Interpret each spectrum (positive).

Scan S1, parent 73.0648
55.0545 (999, C4H7+ loss of H2O), 73.0649 (520, C4H9O+ (precursor)), 58.0416 (40), 53.0389 (35), 53.0026 (14)
Assignment: Ion C4H9O+, likely [M+H]+ of C4H8O; structure open. Class: Organooxygen compounds. RT 16.6 min.
Structure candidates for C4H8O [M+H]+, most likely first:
Butanone, CCC(C)=O: 47%
2-methylpropanal, CC(C)C=O: 11%
something else: 42%

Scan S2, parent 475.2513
403.2307 (999, C18H36NaO8+ loss of C3H4O2), 475.2531 (582, C21H40NaO10+ (precursor)), 331.2094 (160, C15H32NaO6+)
Assignment: Ion C21H40NaO10+, likely [M+Na]+ of C21H40O10; structure open. Class: Carboxylic acids and derivatives. RT 16.6 min.

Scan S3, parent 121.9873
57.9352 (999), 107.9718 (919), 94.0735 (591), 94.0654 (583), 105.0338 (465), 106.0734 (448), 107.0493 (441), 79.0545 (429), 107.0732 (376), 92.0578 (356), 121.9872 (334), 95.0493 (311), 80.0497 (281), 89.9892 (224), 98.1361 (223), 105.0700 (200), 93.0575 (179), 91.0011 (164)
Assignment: No annotation. RT 16.6 min.

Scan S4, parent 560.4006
89.0599 (999, C4H9O2+), 133.0862 (258, C6H13O3+), 177.1124 (186, C8H17O4+), 59.0494 (149, C3H7O+), 87.0442 (56, C4H7O2+), 117.0912 (43, C6H13O2+), 131.0706 (38), 103.0392 (20), 103.0755 (20), 107.0704 (19), 147.1018 (17), 235.1542 (14), 129.0912 (13), 101.0600 (13), 57.0338 (12), 121.0863 (11), 73.0285 (10)
Assignment: Ion C26H58NO11+, likely [M+NH4]+ of C26H54O11; structure open. Class: Organooxygen compounds. RT 16.6 min.
Structure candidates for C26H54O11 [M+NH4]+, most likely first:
CC(CO)OCC(C)OCC(C)OCC(C)OCC(C)OCC(C)OCCOCCOCCOCCO (in silico): 12%
CC(O)COC(C)COC(C)COC(C)COC(C)COC(C)COCCOCCOCCOCCO (in silico): 4%
something else: 84%

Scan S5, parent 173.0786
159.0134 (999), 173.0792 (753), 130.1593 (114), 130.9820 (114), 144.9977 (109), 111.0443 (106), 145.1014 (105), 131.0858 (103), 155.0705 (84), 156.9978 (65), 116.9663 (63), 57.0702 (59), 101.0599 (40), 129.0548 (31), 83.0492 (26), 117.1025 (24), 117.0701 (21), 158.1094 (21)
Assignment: Tentative composition C6H14NaO4+. Another ion of the same compound would help confirm this. RT 16.7 min.

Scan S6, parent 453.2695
59.0494 (999, C3H7O+), 131.0705 (864, C6H11O3+), 103.0756 (212, C5H11O2+), 117.0912 (77, C6H13O2+), 101.0600 (54, C5H9O2+), 85.0649 (30), 57.0337 (29), 89.0598 (24), 133.1013 (23), 173.1324 (20), 435.2098 (18), 121.1010 (18), 83.0494 (18), 69.0700 (16), 107.0855 (16), 109.0650 (15), 109.1014 (14), 435.2525 (14)
Assignment: Tentative composition C21H41O10+. RT 16.7 min.

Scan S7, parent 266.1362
266.1365 (999, C12H21NNaO4+ (precursor)), 166.0841 (309, C7H13NNaO2+), 148.0735 (119, C7H11NNaO+), 106.0629 (64, C5H9NNa+), 141.0524 (55, C5H10NaO3+), 183.0631 (19, C7H12NaO4+ loss of C5H9N), 83.0104 (17, C2H4NaO2+), 192.0635 (14, C8H11NNaO3+ loss of C4H10O), 248.1648 (12), 210.0748 (10), 207.7674 (10), 220.1693 (10), 220.1420 (7), 207.7578 (7), 232.1309 (6), 204.9879 (5)
Assignment: Tentatively Icaridin acid, CCC(C)OC(=O)N1CCCCC1CC(=O)O or a related isomer (C12H21NO4, [M+Na]+). RT 16.7 min.

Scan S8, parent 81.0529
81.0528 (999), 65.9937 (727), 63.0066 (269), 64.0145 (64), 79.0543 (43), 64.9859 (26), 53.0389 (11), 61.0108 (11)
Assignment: Tentative composition C5H6N+. What was isolated is the M+1 isotope of that ion. RT 16.7 min.

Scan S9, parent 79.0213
79.0212 (999, C2H7OS+ (precursor)), 63.9979 (630), 61.0108 (217, C2H5S+ loss of H2O), 62.0187 (53), 62.9901 (24)
Assignment: Best structure, with high confidence: Dimethyl sulfoxide, C[S+](C)[O-] (C2H6OS, [M+H]+). RT 16.7 min.
Structure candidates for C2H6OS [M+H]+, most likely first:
Dimethyl sulfoxide, C[S+](C)[O-]: 90%
something else: 10%

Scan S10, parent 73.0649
55.0546 (999, C4H7+ loss of H2O), 73.0649 (507, C4H9O+ (precursor)), 58.0416 (39), 53.0389 (30), 53.0025 (13)
Assignment: Ion C4H9O+, likely [M+H]+ of C4H8O; structure open. Class: Organooxygen compounds. RT 16.8 min.
Structure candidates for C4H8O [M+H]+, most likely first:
Butanone, CCC(C)=O: 47%
2-methylpropanal, CC(C)C=O: 11%
something else: 42%

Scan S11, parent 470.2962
131.0705 (999, C6H11O3+), 59.0494 (617, C3H7O+), 103.0756 (172, C5H11O2+), 117.0912 (66, C6H13O2+), 89.0599 (38), 115.0756 (22), 175.1332 (20), 189.1124 (17), 133.0860 (17), 57.0338 (16), 85.0650 (16), 101.0600 (14)
Assignment: Ion C21H44NO10+, likely [M+NH4]+ of C21H40O10; structure open. RT 16.8 min.

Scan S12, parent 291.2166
273.1848 (999), 273.1478 (995), 245.1539 (916), 59.0493 (667, C3H7O+), 231.1382 (564), 95.0857 (545, C7H11+), 227.1433 (444), 109.1014 (432, C8H13+), 57.0337 (427, C3H5O+), 217.0862 (379), 217.1586 (377), 175.1123 (377, C12H15O+), 231.1746 (376), 107.0857 (373, C8H11+), 121.1014 (365, C9H13+), 255.1749 (363), 119.0856 (361, C9H11+), 105.0700 (358, C8H9+)
Assignment: Tentative composition C15H31O5+. This scan alone may not settle the call. RT 16.8 min.

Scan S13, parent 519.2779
519.2781 (999, C23H44NaO11+ (precursor)), 447.2569 (921, C20H40NaO9+ loss of C3H4O2), 461.2727 (90, C21H42NaO9+ loss of C2H2O2), 389.2512 (44, C18H38NaO7+), 331.1728 (13), 389.2151 (12)
Assignment: Tentative composition C23H44NaO11+. RT 16.8 min.

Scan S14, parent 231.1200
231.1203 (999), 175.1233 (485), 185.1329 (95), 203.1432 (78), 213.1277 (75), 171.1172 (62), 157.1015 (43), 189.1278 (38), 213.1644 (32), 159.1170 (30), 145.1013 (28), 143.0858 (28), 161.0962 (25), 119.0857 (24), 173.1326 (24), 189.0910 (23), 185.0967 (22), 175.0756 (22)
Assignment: Low-mass fragments fit 171.1172 C13H15+, 159.1170 C12H15+, 157.1015 C12H13+, 145.1013 C11H13+, 143.0858 C11H11+. RT 16.8 min.

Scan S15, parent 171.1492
171.1495 (999, C9H19N2O+ (precursor)), 89.0711 (518, C3H9N2O+ loss of C6H10), 72.0445 (262, C3H6NO+ loss of C6H13N), 157.0182 (239), 143.0858 (184), 156.0938 (126), 83.0857 (70, C6H11+ loss of C3H8N2O), 129.0702 (58), 128.0624 (31), 57.0702 (24, C4H9+), 143.0022 (24), 128.9867 (23), 69.0700 (21), 142.0779 (18), 55.0545 (17), 114.9710 (14), 139.0391 (12), 155.0026 (12)
Assignment: Tentatively 3-Cyclohexyl-1,1-dimethylurea, CN(C)C(=O)NC1CCCCC1 or a related isomer (C9H18N2O, [M+H]+). RT 16.8 min.
Structure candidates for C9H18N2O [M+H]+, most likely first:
3-Cyclohexyl-1,1-dimethylurea, CN(C)C(=O)NC1CCCCC1: 32%
something else: 68%

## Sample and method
Acquired on: Q Exactive HF
Study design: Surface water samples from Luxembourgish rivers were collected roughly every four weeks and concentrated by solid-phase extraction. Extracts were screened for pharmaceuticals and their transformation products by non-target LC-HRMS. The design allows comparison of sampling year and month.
Setting: river, Luxembourg monitoring
Extract: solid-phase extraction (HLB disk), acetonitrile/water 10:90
Material: river surface water
Method: LC-HRMS Q Exactive HF, positive mode
Title: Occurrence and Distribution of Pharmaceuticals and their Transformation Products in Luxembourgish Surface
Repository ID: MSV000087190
